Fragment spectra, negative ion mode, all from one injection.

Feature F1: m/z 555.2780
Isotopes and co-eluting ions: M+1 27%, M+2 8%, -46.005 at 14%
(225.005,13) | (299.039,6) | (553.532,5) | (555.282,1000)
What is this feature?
Tentative composition C25H47O11S-. Eluted at 1.0 min. CE 30.

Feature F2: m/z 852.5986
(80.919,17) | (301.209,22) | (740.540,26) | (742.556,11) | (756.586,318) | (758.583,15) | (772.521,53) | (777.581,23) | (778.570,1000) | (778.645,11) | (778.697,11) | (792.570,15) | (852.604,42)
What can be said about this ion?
Tentatively the lipid PC O-38:5 (C46H84NO7P, [M+CH3COO]-). A better scan would help confirm this. Eluted at 1.0 min. CE 30.

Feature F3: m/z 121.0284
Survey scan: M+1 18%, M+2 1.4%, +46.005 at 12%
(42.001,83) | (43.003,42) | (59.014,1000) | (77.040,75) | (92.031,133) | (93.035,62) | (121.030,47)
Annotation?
Ion C7H5O2-, likely [M-H]- of C7H6O2; structure open. Eluted at 1.1 min. CE 30.

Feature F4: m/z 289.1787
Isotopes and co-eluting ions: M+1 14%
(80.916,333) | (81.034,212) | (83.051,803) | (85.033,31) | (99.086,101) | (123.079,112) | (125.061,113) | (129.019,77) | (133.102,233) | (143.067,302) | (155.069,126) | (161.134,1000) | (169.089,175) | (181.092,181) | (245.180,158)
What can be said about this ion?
Tentatively the lipid FA 18:5;O (C18H26O3, [M-H]-). Eluted at 1.0 min. CE 30.

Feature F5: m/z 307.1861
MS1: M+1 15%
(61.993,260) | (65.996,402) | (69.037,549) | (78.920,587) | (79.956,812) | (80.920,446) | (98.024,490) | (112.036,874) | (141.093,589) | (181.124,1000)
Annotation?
Tentative composition C18H27O4-. A better scan would help confirm this. Eluted at 1.0 min. CE 30.

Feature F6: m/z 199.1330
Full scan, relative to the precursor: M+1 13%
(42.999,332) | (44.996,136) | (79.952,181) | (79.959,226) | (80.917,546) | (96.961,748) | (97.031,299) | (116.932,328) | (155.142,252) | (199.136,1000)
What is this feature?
Tentative composition C11H19O3-. A better scan would help confirm this. Some main peaks are unassigned, so the spectrum may be mixed. Eluted at 1.0 min. CE 30.

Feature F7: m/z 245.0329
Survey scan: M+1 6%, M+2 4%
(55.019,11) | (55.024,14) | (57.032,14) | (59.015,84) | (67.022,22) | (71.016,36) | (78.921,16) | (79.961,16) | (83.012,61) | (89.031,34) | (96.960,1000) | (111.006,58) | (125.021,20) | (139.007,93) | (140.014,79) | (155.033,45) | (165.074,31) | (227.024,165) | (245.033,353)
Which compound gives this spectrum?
Losses from the precursor: H2O to 227.024. Fragments: 227.024 C6H11O7S-, 96.960 HO4S-. Tentative composition C6H13O8S-. Eluted at 1.1 min. CE 30.

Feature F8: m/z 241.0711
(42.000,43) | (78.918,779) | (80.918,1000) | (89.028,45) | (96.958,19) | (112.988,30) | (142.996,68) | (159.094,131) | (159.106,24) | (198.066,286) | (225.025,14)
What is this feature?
The ion is C12H9N4O2-. A better scan would help confirm this. Some main peaks are unassigned, so the spectrum may be mixed. The spectrum may be mixed. Eluted at 1.0 min. CE 30.

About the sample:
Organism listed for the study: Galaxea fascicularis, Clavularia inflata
Mass spectrometer: ABI Sciex 6600 TripleTOF
Preparation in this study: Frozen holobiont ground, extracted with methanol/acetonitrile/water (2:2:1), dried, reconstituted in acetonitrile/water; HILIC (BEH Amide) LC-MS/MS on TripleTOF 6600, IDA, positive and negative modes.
Method: HILIC, negative mode
Treatment: control (27 °C)
Time: 72 h
Material: whole coral holobiont
Run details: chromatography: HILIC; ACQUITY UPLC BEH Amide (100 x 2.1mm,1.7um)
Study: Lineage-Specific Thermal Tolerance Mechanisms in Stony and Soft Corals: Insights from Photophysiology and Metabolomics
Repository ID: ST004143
